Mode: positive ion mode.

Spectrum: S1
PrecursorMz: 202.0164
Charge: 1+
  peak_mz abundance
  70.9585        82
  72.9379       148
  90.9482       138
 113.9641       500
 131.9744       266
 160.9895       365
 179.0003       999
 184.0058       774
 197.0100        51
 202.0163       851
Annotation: Probably not a sample metabolite as such: iron adduct ion, FeC6H12NO3+. RT 61 s.

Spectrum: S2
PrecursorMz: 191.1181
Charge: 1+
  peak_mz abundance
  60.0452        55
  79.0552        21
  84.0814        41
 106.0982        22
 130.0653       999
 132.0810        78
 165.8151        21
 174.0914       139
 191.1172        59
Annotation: Likely Tryptophanol, NC(CO)Cc1c[nH]c2ccccc12 (C11H14N2O, [M+H]+). Likely class: Indoles and derivatives. RT 61 s.
Peak assignments: 60.0452 C2H6NO+; 84.0814 C5H10N+; 130.0653 C9H8N+ indolylmethyl (quinolinium); 132.0810 C9H10N+ (*Cc1c[nH]c2ccccc12); 174.0914 C11H12NO+ loss of NH3; 191.1172 precursor
Structure candidates for C11H14N2O [M+H]+, most likely first: Tryptophanol, NC(CO)Cc1c[nH]c2ccccc12, p=72%; something else, p=28%

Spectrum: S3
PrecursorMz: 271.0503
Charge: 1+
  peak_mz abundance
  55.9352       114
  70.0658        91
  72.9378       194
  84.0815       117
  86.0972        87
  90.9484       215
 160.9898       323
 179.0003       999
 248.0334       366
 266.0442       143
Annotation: Probably not a sample metabolite as such: iron adduct ion, FeC10H17NO4+. RT 62 s.

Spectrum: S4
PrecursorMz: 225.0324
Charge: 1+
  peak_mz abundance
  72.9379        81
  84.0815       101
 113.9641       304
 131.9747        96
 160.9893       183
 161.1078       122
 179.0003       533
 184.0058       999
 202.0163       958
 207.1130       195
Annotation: Probably not a sample metabolite as such: iron adduct ion, FeC8H13N2O2+. RT 62 s.

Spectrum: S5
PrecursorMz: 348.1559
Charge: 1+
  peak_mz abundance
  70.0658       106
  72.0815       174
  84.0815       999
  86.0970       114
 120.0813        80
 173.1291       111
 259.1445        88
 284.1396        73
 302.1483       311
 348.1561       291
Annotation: Fragments with one fitting formula: 173.1291 C8H17N2O2+, 120.0813 C8H10N+, 86.0970 C5H12N+, 84.0815 C5H10N+, 72.0815 C4H10N+, 70.0658 C4H8N+. RT 63 s.

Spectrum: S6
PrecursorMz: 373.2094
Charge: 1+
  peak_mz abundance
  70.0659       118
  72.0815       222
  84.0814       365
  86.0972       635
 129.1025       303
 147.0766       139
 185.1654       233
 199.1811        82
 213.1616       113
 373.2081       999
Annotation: Fragments with one fitting formula: 147.0766 C5H11N2O3+, 129.1025 C6H13N2O+, 86.0972 C5H12N+, 84.0814 C5H10N+, 72.0815 C4H10N+, 70.0659 C4H8N+. Tentative formulas, best first: C14H34N2O7P+ (score 0.08, explains 70%). RT 63 s.

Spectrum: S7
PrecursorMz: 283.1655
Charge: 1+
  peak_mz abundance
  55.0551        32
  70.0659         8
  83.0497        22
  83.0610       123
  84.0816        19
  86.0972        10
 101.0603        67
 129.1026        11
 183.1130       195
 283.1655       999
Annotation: Tentative composition C14H23N2O4+. RT 64 s.
Peak assignments: 55.0551 C4H7+; 70.0659 C4H8N+; 83.0497 C5H7O+; 83.0610 C4H7N2+; 84.0816 C5H10N+; 86.0972 C5H12N+; 101.0603 C5H9O2+; 129.1026 C6H13N2O+; 183.1130 C9H15N2O2+; 283.1655 precursor
Structure candidates for C14H23N2O4 [M]+, most likely first: Cc1n(CCCCC(=O)O)cc[n+]1CCCCC(=O)O (in silico), p=16%; something else, p=84%

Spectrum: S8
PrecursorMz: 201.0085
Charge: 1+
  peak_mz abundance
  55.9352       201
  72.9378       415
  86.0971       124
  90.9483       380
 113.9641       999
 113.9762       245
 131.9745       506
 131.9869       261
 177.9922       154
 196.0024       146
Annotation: Likely inorganic or metal-containing ion. RT 65 s.

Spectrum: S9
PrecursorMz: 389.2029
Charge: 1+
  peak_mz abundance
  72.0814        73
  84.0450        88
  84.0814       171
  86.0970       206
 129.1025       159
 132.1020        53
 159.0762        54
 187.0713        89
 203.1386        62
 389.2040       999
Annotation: Tentative composition C16H29N4O7+. The call may need more than this one scan. RT 66 s.
Peak assignments: 72.0814 C4H10N+; 84.0450 C4H6NO+; 84.0814 C5H10N+; 86.0970 C5H12N+; 129.1025 C6H13N2O+; 132.1020 C6H14NO2+; 159.0762 C6H11N2O3+; 187.0713 C7H11N2O4+; 389.2040 precursor

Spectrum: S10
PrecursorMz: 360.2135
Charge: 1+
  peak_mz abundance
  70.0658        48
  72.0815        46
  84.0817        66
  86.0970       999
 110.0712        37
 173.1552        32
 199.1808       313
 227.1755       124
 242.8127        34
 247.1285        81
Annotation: C16H30N3O6+; most likely C16H29N3O6 as [M+H]+. No structure assigned. RT 66 s.
Peak assignments: 70.0658 C4H8N+; 72.0815 C4H10N+; 84.0817 C5H10N+; 86.0970 C5H12N+; 199.1808 C11H23N2O+; 227.1755 C12H23N2O2+
Structure candidates for C16H29N3O6 [M+H]+, most likely first: Ile-Ile-Asp, CCC(C)C(N)C(=O)NC(C(=O)NC(CC(=O)O)C(=O)O)C(C)CC, p=11%; Ile-Leu-Asp, CCC(C)C(N)C(=O)NC(CC(C)C)C(=O)NC(CC(=O)O)C(=O)O, p=9%; Leu-Ile-Asp, CCC(C)C(NC(=O)C(N)CC(C)C)C(=O)NC(CC(=O)O)C(=O)O, p=8%; Leu-Leu-Asp, CC(C)CC(N)C(=O)NC(CC(C)C)C(=O)NC(CC(=O)O)C(=O)O, p=6%; something else, p=66%

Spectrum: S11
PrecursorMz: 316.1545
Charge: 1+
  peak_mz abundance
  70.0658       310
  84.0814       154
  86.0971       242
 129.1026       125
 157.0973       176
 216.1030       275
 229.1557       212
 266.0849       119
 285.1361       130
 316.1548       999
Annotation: Tentative formulas, best first: C18H22NO4+ (score 0.75, explains 47%). Assuming C18H22NO4+: assigned ions: 216.1030 C13H14NO2+, 86.0971 C5H12N+, 84.0814 C5H10N+, 70.0658 C4H8N+. RT 67 s.

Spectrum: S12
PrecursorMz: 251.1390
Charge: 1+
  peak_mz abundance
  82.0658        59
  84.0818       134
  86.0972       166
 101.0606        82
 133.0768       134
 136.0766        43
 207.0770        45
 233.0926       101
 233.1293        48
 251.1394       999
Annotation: Tentative composition C13H19N2O3+. RT 70 s.
Peak assignments: 82.0658 C5H8N+; 84.0818 C5H10N+; 86.0972 C5H12N+; 101.0606 C5H9O2+; 133.0768 C8H9N2+; 136.0766 C8H10NO+; 207.0770 C10H11N2O3+ loss of C3H8; 233.1293 C13H17N2O2+ loss of H2O; 251.1394 precursor

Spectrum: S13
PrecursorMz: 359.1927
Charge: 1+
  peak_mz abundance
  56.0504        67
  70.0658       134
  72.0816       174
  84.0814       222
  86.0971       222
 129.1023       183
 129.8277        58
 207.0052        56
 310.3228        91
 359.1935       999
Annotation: Tentative composition C15H27N4O6+. RT 72 s.
Peak assignments: 56.0504 C3H6N+; 70.0658 C4H8N+; 72.0816 C4H10N+; 84.0814 C5H10N+; 86.0971 C5H12N+; 129.1023 C6H13N2O+; 359.1935 precursor

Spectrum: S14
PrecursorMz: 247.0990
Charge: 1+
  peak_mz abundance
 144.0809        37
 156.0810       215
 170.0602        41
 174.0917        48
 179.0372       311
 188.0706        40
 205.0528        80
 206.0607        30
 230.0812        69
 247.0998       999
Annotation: Probably not a sample metabolite as such: calcium adduct ion, CaC11H17N3O+. RT 77 s.

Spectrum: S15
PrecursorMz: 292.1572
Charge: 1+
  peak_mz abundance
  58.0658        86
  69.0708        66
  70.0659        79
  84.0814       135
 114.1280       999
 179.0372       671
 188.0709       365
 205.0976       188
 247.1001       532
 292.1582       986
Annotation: Likely Desethylchloroquine, CCNCCCC(C)Nc1ccnc2cc(Cl)ccc12 (C16H22ClN3, [M+H]+). Likely class: Quinolines and derivatives. RT 77 s.
Peak assignments: 58.0658 C3H8N+; 69.0708 C5H9+; 70.0659 C4H8N+; 84.0814 C5H10N+; 114.1280 C7H16N+ (*C(C)CCCNCC); 179.0372 C9H8ClN2+ (*Nc1ccnc2cc(Cl)ccc12); 247.1001 C14H16ClN2+ loss of C2H7N; 292.1582 precursor
Structure candidates for C16H22ClN3 [M+H]+, most likely first: Desethylchloroquine, CCNCCCC(C)Nc1ccnc2cc(Cl)ccc12, p=75%; CC(CCCN(C)C)Nc1ccnc2cc(Cl)ccc12, p=3%; something else, p=22%

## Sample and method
Sample origin: Homo sapiens
Mass spectrometer: Q Exactive
Study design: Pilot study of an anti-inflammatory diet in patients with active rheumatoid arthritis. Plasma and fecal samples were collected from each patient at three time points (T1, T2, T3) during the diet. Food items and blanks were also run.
Sample: material: feces; clinical group: rheumatoid arthritis; treatment: anti-inflammatory diet; time: visit T1; extract: methanol-water (1:1); method: C18 reverse phase, ESI positive, Q Exactive
Title: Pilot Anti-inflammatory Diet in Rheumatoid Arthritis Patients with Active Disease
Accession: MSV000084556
